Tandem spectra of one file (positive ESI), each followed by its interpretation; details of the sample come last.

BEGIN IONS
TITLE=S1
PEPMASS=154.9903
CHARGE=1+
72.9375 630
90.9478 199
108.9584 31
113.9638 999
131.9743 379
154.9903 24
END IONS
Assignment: Reads as inorganic or metal-containing ion. (p = 0.80). Observed at 0.1 min.

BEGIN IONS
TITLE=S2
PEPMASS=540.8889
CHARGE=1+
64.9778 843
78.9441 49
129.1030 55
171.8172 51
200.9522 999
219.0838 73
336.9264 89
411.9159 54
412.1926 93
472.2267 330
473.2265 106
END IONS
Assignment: Reads as inorganic or metal-containing ion. (p = 0.80). Observed at 0.3 min.

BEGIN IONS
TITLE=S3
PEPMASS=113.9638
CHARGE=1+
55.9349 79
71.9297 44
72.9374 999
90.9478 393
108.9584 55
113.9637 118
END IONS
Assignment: Reads as inorganic or metal-containing ion. (p = 0.80). Observed at 0.0 min.

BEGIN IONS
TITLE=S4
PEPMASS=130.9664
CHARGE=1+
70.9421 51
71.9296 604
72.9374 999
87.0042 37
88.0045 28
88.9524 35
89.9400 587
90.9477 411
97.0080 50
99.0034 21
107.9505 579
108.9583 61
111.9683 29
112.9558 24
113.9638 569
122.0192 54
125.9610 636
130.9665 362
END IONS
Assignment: Reads as inorganic or metal-containing ion. (p = 0.80). Observed at 0.1 min.

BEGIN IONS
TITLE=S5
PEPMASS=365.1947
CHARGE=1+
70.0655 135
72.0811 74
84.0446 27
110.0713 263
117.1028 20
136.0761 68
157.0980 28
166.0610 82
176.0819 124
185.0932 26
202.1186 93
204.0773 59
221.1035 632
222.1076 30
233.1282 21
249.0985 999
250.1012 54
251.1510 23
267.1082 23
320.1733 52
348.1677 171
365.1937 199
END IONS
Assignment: C16H25N6O4+; most likely C16H24N6O4 as [M+H]+. No structure assigned. (p = 0.75). Observed at 0.4 min.
Possible structures for C16H24N6O4 [M+H]+ (probability): CC(C)C(NC(=O)C(Cc1cnc[nH]1)NC(=O)C1CCC(=O)N1)C(N)=O, p=27% | none of these, p=73%
Peak formulas, by exact mass: 365.1937 C16H25N6O4+ (precursor) | 348.1677 C16H22N5O4+ (loss of NH3) | 249.0985 C11H13N4O3+ | 221.1035 C10H13N4O2+ | 204.0773 C10H10N3O2+ | 202.1186 C8H16N3O3+ | 176.0819 C9H10N3O+ | 166.0610 C7H8N3O2+ | 136.0761 C8H10NO+ | 110.0713 C5H8N3+ | 72.0811 C4H10N+ | 70.0655 C4H8N+

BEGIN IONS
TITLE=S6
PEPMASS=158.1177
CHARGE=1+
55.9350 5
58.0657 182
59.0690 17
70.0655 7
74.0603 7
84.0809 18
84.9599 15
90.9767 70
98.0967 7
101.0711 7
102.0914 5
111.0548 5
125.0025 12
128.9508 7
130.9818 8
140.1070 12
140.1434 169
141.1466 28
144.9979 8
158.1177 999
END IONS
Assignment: Ion formula C8H16NO2+; adduct and structure open. Observed at 0.3 min.

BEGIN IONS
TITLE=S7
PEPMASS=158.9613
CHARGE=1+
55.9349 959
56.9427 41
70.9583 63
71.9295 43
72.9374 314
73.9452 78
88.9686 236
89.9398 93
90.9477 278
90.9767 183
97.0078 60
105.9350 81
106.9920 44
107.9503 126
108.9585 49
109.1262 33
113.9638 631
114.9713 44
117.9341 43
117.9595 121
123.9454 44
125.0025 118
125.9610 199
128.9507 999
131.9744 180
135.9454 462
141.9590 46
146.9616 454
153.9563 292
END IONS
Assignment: Reads as inorganic or metal-containing ion. (p = 0.80). Observed at 0.0 min.

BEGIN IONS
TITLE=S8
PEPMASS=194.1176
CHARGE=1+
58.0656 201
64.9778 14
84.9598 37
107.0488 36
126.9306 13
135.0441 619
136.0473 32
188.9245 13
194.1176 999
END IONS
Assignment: Tentatively (4-carboxyphenyl)methyl-trimethylazanium, C[N+](C)(C)Cc1ccc(C(=O)O)cc1 (C11H16NO2, [M]+). (p = 0.57). Observed at 0.1 min.
Possible structures for C11H16NO2 [M]+ (probability): (4-carboxyphenyl)methyl-trimethylazanium, C[N+](C)(C)Cc1ccc(C(=O)O)cc1, p=57% | (3-carboxyphenyl)methyl-trimethylazanium, C[N+](C)(C)Cc1cccc(C(=O)O)c1, p=6% | none of these, p=37%
Peak formulas, by exact mass: 194.1176 C11H16NO2+ (precursor) | 135.0441 C8H7O2+ (loss of C3H9N) | 107.0488 C7H7O+ (loss of C4H9NO) | 58.0656 C3H8N+

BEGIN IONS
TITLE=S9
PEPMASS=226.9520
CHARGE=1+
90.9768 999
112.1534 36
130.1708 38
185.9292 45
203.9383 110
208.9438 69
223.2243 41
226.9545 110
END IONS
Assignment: Reads as inorganic or metal-containing ion. (p = 0.80). Observed at 0.1 min.

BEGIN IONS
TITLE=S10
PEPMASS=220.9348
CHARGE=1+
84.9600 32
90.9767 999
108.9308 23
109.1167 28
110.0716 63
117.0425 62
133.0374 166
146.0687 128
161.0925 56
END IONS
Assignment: Reads as inorganic or metal-containing ion. A better scan would help confirm this. (p = 0.78). Observed at 0.2 min.

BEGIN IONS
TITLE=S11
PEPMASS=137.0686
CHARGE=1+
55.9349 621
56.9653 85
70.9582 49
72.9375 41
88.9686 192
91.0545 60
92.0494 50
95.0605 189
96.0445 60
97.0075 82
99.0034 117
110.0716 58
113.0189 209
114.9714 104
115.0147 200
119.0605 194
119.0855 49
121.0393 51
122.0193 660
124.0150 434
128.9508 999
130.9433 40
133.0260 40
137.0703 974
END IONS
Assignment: By mass alone: 95.0605 C5H7N2+. No confident formula. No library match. Observed at 0.3 min.

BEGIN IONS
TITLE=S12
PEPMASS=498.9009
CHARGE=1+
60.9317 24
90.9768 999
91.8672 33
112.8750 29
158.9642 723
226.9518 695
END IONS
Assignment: Probably not a sample metabolite as such: salt cluster ion, C7H3O10F6Na6+. (p = 0.96). Observed at 0.3 min.

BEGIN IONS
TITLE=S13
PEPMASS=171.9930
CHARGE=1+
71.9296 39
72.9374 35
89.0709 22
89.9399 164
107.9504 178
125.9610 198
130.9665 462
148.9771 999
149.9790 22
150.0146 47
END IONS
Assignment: Reads as inorganic or metal-containing ion. (p = 0.80). Observed at 0.1 min.

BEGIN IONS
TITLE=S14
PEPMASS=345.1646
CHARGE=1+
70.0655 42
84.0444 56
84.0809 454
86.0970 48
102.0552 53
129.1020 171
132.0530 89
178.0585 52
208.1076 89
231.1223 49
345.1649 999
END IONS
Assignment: By mass alone: 129.1020 C6H13N2O+, 102.0552 C4H8NO2+, 84.0809 C5H10N+, 84.0444 C4H6NO+, 70.0655 C4H8N+. No confident formula. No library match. Observed at 0.3 min.

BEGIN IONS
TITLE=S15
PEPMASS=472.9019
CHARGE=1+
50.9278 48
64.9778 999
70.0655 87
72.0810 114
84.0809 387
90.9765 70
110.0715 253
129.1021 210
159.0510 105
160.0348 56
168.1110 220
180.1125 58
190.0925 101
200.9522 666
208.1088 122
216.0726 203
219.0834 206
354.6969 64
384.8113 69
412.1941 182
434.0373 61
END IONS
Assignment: By mass alone: 129.1021 C6H13N2O+, 110.0715 C5H8N3+, 84.0809 C5H10N+, 72.0810 C4H10N+, 70.0655 C4H8N+. No confident formula. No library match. Observed at 0.3 min.

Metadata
Species: Pseudomonas psychrophila
Acquired on: Q Exactive
Preparation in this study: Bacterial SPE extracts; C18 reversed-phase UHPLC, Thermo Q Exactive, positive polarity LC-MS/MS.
Method: C18 RP, positive, Q Exactive
Data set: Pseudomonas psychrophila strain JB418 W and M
Tags: bacteria, cheese culture
